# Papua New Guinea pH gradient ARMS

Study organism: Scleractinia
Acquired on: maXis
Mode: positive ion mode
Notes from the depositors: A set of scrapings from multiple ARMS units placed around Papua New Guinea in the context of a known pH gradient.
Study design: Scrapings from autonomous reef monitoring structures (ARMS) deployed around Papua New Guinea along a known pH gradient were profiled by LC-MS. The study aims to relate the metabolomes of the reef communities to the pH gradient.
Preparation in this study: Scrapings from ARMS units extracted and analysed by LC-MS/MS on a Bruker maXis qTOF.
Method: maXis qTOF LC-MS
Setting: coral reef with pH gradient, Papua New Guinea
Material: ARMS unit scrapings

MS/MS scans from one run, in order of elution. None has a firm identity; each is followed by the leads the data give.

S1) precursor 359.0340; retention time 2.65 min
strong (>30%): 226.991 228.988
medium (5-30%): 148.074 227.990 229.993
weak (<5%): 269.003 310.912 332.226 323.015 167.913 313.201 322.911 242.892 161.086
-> Tentative composition C12H16BrN4O4+. This scan alone may not settle the call.
Chance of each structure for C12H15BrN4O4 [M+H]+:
  CNc1ncnc2c1c(Br)cn2C1OC(CO)C(O)C1O (0.25)
  none of these (0.75)
Peak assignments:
  269.003: C9H10BrN4O+ (C3H6O3 lost)

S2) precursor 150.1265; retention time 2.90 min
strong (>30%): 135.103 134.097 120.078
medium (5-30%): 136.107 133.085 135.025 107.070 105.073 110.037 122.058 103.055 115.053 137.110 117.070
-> Tentative composition C10H16N+. This scan alone may not settle the call.
Peak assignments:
  134.097: C9H12N+ (CH4 lost)

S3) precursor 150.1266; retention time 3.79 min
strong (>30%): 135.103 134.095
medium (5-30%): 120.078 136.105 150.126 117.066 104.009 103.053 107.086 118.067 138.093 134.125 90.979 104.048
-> Tentative composition C10H16N+. This scan alone may not settle the call.
Peak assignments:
  107.086: C8H11+ (C2H5N lost)
  134.095: C9H12N+ (CH4 lost)
  150.126: C10H16N+ (precursor)

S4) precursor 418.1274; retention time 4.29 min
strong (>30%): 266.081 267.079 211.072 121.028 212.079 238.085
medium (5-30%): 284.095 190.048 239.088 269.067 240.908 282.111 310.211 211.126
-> Tentatively O=C(Cc1ccc(O)cc1)N1C(=O)C(c2ccc(O)cc2)=C(c2ccc(O)cc2)C1O (C24H19NO6, [M+H]+).
Chance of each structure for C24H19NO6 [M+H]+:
  O=C(Cc1ccc(O)cc1)N1C(=O)C(c2ccc(O)cc2)=C(c2ccc(O)cc2)C1O (0.68)
  none of these (0.32)
Peak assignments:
  121.028: C7H5O2+
  190.048: C10H8NO3+
  238.085: C15H12NO2+
  266.081: C16H12NO3+
  267.079: C20H11O+
  282.111: C17H16NO3+

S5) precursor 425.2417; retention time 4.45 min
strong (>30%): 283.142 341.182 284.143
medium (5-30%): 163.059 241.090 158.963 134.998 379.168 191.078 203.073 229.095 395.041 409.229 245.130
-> The ion is C25H33N2O4+. This scan alone may not settle the call.

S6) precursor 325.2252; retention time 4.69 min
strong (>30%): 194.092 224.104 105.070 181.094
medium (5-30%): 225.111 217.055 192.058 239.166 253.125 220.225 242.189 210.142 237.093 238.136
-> Tentative composition C21H29N2O+. This scan alone may not settle the call. Some main peaks are unassigned, so the spectrum may be mixed.

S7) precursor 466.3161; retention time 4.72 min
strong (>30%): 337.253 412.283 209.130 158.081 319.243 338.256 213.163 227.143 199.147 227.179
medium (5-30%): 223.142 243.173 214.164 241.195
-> [M+H]+ of C26H43NO6, probably glycocholic acid, CC(CCC(=O)NCC(=O)O)C1CCC2C3C(O)CC4CC(O)CCC4(C)C3CC(O)C12C. Likely class: Steroids and steroid derivatives.
Chance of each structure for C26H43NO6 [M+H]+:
  glycocholic acid, CC(CCC(=O)NCC(=O)O)C1CCC2C3C(O)CC4CC(O)CCC4(C)C3CC(O)C12C (0.86)
  none of these (0.14)
Peak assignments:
  158.081: C7H12NO3+
  199.147: C15H19+
  209.130: C16H17+
  213.163: C16H21+
  227.143: C16H19O+
  227.179: C17H23+
  241.195: C18H25+
  243.173: C17H23O+
  319.243: C24H31+
  337.253: C24H33O+
  412.283: C26H38NO3+ (3 H2O lost)

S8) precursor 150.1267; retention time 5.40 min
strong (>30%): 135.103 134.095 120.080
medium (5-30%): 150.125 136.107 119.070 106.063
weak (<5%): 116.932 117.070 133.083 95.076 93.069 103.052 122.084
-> Tentative composition C10H16N+. This scan alone may not settle the call.
Peak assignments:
  106.063: C7H8N+ (C3H8 lost)
  120.080: C8H10N+ (C2H6 lost)
  134.095: C9H12N+ (CH4 lost)

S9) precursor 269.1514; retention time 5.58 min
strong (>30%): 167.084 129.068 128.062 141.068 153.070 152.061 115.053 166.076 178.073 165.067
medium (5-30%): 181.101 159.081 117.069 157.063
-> Tentative composition C18H21O2+. This scan alone may not settle the call.
Peak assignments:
  115.053: C9H7+
  117.069: C9H9+
  141.068: C11H9+
  153.070: C12H9+
  157.063: C11H9O+
  159.081: C11H11O+
  165.067: C13H9+
  167.084: C13H11+
  181.101: C14H13+ (C4H8O2 lost)

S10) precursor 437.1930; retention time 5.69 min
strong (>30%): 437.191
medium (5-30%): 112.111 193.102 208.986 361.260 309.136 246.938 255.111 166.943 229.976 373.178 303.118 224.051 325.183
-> Tentative composition C24H30NaO6+. This ion alone may not settle the call.

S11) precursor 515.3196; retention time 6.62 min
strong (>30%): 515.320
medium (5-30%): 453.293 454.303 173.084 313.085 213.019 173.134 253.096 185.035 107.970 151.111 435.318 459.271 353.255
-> Tentative composition C25H48NaO9+. This ion alone may not settle the call.

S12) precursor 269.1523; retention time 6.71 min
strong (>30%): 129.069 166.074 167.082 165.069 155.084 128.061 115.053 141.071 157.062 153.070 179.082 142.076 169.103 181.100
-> Tentative composition C18H21O2+.
Peak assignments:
  115.053: C9H7+
  129.069: C10H9+
  141.071: C11H9+
  153.070: C12H9+
  155.084: C12H11+
  165.069: C13H9+
  181.100: C14H13+ (C4H8O2 lost)

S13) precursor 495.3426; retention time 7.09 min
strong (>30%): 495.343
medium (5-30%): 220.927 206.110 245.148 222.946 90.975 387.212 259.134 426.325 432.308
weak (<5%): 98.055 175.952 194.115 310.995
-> Tentative composition C30H48NaO4+. This ion alone may not settle the call.

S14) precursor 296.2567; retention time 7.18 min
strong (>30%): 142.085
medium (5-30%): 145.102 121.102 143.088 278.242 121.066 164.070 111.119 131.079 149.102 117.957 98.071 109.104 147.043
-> Tentative composition C18H34NO2+. Some main peaks are unassigned, so the spectrum may be mixed.

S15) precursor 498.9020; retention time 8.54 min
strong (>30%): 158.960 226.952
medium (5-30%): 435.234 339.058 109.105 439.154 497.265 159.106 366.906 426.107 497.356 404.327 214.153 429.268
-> Likely inorganic or metal-containing ion. This scan alone may not settle the call.

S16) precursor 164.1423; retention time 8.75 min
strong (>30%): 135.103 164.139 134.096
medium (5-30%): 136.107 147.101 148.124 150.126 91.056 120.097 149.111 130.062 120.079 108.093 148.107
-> Tentative composition C11H18N+.
Peak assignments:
  120.079: C8H10N+ (C3H8 lost)
  134.096: C9H12N+ (C2H6 lost)
  150.126: C10H16N+ (CH2 lost)

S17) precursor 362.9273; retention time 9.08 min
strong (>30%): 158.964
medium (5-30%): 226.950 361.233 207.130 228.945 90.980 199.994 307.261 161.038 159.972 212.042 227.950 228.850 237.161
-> Likely inorganic or metal-containing ion.

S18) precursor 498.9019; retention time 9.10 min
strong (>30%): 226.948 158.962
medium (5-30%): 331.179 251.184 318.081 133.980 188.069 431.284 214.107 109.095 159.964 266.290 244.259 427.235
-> Likely inorganic or metal-containing ion. This scan alone may not settle the call.

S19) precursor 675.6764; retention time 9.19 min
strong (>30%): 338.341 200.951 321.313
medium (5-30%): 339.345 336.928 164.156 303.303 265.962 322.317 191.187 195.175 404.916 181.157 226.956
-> Tentatively the lipid FA 22:1 amide (C22H43NO, [2M+H]+). This ion alone may not settle the call.
Peak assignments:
  181.157: C12H21O+
  195.175: C13H23O+
  321.313: C22H41O+
  338.341: C22H44NO+

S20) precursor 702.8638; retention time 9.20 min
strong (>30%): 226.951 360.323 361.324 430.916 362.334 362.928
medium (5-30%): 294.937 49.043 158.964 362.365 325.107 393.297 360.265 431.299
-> Probably not a sample metabolite as such: salt cluster ion, C7H14O21P2Na9+. This scan alone may not settle the call.

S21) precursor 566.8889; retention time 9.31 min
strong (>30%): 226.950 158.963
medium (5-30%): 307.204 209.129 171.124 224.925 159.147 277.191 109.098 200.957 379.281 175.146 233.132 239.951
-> Likely inorganic or metal-containing ion. This scan alone may not settle the call.

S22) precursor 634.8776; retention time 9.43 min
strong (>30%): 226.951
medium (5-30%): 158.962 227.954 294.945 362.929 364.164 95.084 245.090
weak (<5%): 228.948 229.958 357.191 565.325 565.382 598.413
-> Likely inorganic or metal-containing ion. This scan alone may not settle the call.

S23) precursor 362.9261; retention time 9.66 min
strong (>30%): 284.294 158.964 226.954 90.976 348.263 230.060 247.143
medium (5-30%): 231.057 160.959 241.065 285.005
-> Likely inorganic or metal-containing ion. This scan alone may not settle the call.

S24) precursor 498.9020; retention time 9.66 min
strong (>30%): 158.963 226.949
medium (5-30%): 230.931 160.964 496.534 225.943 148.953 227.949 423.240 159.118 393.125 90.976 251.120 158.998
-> Likely inorganic or metal-containing ion. This scan alone may not settle the call.

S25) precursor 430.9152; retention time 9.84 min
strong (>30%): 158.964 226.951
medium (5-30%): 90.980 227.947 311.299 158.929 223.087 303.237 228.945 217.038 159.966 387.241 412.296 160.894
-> Likely inorganic or metal-containing ion.

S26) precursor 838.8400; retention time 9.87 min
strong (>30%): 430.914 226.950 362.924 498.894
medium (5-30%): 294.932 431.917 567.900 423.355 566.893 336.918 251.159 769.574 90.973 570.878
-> Probably not a sample metabolite as such: salt cluster ion, C12H8O20F6Na11+. This scan alone may not settle the call.

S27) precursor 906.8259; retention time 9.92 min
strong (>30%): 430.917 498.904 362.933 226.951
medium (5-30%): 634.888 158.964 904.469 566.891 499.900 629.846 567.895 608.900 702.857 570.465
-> Probably not a sample metabolite as such: salt cluster ion, C13H13O26Na14+. This scan alone may not settle the call.

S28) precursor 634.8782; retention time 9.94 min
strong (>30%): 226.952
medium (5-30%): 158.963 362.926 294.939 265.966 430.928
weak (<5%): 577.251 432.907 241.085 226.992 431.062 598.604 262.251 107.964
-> Likely inorganic or metal-containing ion.

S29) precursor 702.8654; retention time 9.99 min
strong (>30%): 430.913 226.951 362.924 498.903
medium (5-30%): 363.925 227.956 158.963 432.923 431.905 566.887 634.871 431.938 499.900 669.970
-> Probably not a sample metabolite as such: salt cluster ion, C7H14O21P2Na9+. This scan alone may not settle the call.
